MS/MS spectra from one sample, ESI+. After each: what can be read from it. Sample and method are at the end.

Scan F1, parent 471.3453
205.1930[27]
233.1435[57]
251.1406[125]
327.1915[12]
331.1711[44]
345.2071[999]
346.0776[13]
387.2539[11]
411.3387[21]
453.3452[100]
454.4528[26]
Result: C30H47O4+; most likely C30H46O4 as [M+H]+. No structure assigned. This scan alone may not settle the call. Confidence 0.75. It comes off at 1993 s.
Peaks: 345.2071 = C21H29O4+ (C9H18 lost)

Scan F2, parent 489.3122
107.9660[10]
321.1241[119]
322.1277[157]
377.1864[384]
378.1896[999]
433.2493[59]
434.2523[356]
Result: Tentative composition C29H46O4P+. This scan alone may not settle the call. Some main peaks are unassigned, so the spectrum may be mixed. It comes off at 2002 s.

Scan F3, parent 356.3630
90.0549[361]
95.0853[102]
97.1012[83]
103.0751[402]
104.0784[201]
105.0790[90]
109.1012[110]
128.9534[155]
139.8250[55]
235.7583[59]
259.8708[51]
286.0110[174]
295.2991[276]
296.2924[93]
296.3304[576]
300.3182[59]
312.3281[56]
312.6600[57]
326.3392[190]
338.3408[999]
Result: Fragments with one fitting formula: 109.1012 C8H13+, 97.1012 C7H13+, 95.0853 C7H11+, 90.0549 C3H8NO2+. No confident formula. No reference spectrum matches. It comes off at 2009 s.

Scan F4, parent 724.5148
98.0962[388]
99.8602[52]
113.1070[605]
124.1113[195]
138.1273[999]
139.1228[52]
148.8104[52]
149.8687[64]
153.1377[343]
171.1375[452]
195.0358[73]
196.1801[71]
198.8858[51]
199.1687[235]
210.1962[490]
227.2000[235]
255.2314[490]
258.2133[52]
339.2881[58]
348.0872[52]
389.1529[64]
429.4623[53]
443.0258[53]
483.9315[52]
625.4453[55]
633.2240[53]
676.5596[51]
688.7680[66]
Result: Fragments with one fitting formula: 153.1377 C9H17N2+, 139.1228 C8H15N2+, 138.1273 C9H16N+, 124.1113 C8H14N+, 113.1070 C6H13N2+, 98.0962 C6H12N+. No confident formula. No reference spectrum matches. It comes off at 2022 s.

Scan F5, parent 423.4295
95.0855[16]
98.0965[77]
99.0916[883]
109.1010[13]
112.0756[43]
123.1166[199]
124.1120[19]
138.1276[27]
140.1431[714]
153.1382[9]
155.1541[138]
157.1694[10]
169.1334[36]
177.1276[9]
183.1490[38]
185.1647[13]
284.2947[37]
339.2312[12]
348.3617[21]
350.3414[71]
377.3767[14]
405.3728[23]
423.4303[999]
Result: Tentatively N-(2,2,6,6-tetramethylpiperidin-4-yl)octadecanamide, CCCCCCCCCCCCCCCCCC(=O)NC1CC(C)(C)NC(C)(C)C1 or a related isomer (C27H54N2O, [M+H]+). Confidence 0.65. It comes off at 2029 s.
Structure candidates for C27H54N2O [M+H]+, most likely first: N-(2,2,6,6-tetramethylpiperidin-4-yl)octadecanamide, CCCCCCCCCCCCCCCCCC(=O)NC1CC(C)(C)NC(C)(C)C1, p=0.65 | not listed, p=0.35
Peaks: 98.0965 = C6H12N+ | 99.0916 = C5H11N2+ | 112.0756 = C6H10NO+ | 123.1166 = C9H15+ | 140.1431 = C9H18N+ | 155.1541 = C9H19N2+ | 169.1334 = C9H17N2O+ | 183.1490 = C10H19N2O+ | 284.2947 = C18H38NO+ (C9H17N lost) | 350.3414 = C23H44NO+ (C4H11N lost) | 423.4303 = precursor

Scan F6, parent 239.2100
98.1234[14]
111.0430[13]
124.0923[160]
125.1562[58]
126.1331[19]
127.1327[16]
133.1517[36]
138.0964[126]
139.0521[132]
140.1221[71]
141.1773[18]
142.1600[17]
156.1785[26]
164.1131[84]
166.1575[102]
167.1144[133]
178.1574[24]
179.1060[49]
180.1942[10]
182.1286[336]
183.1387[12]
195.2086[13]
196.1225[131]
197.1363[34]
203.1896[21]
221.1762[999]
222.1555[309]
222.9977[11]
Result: Composition C14H27N2O+; not identified further. This scan alone may not settle the call. Some main peaks are unassigned, so the spectrum may be mixed. It comes off at 2042 s.

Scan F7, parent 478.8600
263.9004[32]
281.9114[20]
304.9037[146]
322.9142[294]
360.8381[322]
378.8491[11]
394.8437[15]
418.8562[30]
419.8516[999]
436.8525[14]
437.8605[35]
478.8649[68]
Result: Reads as inorganic or metal-containing ion. Confidence 0.80. It comes off at 2049 s.

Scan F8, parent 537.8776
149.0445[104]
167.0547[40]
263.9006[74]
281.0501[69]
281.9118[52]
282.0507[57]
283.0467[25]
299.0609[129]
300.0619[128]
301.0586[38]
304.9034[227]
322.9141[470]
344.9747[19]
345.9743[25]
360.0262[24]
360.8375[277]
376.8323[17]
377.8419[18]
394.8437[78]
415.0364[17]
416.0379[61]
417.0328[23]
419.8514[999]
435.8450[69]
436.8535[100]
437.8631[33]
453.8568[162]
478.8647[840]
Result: Reads as inorganic or metal-containing ion. Confidence 0.80. It comes off at 2050 s.

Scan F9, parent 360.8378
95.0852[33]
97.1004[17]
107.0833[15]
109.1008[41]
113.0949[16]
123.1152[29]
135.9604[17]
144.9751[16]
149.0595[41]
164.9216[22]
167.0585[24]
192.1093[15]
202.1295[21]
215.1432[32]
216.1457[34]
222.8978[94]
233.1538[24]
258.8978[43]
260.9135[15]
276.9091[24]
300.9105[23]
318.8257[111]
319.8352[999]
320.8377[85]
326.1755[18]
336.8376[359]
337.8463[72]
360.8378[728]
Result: Reads as inorganic or metal-containing ion. Confidence 0.80. It comes off at 2053 s.

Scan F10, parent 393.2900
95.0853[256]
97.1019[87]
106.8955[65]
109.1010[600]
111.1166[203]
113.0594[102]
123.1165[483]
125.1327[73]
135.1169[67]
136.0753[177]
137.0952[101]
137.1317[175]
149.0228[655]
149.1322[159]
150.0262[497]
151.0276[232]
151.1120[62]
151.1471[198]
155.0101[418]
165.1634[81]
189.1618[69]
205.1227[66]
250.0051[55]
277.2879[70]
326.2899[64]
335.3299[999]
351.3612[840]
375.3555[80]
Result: Fragments with one fitting formula: 165.1634 C12H21+, 151.1471 C11H19+, 151.1120 C10H15O+, 149.1322 C11H17+, 137.1317 C10H17+, 135.1169 C10H15+, 125.1327 C9H17+, 123.1165 C9H15+, 111.1166 C8H15+, 109.1010 C8H13+, 95.0853 C7H11+. No confident formula. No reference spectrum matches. It comes off at 2056 s.

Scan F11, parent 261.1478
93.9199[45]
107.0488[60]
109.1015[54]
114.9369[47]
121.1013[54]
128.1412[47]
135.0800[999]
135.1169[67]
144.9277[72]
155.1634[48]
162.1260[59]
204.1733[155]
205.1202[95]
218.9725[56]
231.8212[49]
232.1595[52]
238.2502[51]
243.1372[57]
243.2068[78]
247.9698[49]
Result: Tentative composition C16H21O3+. Confidence 0.52. It comes off at 2059 s.
Peaks: 107.0488 = C7H7O+ (C9H14O2 lost) | 109.1015 = C8H13+ (C8H8O3 lost) | 121.1013 = C9H13+ (C7H8O3 lost) | 135.0800 = C9H11O+ (C7H10O2 lost) | 135.1169 = C10H15+ (C6H6O3 lost) | 243.1372 = C16H19O2+ (H2O lost)

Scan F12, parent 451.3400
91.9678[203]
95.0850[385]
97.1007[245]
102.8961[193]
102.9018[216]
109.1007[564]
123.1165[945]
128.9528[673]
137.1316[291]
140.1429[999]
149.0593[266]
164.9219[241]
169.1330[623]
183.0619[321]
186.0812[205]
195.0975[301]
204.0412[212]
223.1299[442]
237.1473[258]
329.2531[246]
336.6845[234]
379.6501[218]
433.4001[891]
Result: Fragments with one fitting formula: 140.1429 C9H18N+, 137.1316 C10H17+, 123.1165 C9H15+, 109.1007 C8H13+, 97.1007 C7H13+, 95.0850 C7H11+. No confident formula. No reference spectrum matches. It comes off at 2060 s.

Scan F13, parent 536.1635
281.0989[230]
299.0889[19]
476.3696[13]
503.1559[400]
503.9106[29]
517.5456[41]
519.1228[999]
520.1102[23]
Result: Reads as siloxane background ion. This scan alone may not settle the call. Confidence 0.93. It comes off at 2063 s.

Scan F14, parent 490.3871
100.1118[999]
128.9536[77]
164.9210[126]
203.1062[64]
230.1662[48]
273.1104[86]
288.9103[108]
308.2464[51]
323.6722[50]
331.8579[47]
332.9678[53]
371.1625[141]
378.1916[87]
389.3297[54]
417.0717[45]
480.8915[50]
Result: C30H52NO4+; most likely C30H51NO4 as [M+H]+. No structure assigned. Class: Steroids and steroid derivatives. Confidence 0.82. It comes off at 2070 s.
Structure candidates for C30H51NO4 [M+H]+, most likely first: CC(CCC(=O)NC1CCCCC1)C1CCC2C3C(O)CC4CC(O)CCC4(C)C3CC(O)C12C, p=0.11 | not listed, p=0.89
Peaks: 100.1118 = C6H14N+ | 203.1062 = C13H15O2+

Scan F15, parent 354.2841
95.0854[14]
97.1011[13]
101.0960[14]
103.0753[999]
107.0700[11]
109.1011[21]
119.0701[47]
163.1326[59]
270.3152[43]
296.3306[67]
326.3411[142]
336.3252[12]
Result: Tentative composition C17H40NO6+. Class: Organooxygen compounds. Confidence 0.68. It comes off at 2075 s.
Structure candidates for C17H36O6 [M+NH4]+, most likely first: CCCCOCCOCCOCOCCOCCOCCCC, p=0.30 | not listed, p=0.70
Peaks: 103.0753 = C5H11O2+ | 119.0701 = C5H11O3+ | 163.1326 = C8H19O3+ (C9H21NO3 lost)

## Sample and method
Organism: Homo sapiens
Mass spectrometer: LTQ Orbitrap Velos
Sample metadata: method: lipidomics, positive mode, LTQ Orbitrap Velos, HSS T3 column; material: primary human airway epithelial cells; time: 48 h; treatment: mock infection; extract: MPLEx chloroform/methanol, organic phase
Title: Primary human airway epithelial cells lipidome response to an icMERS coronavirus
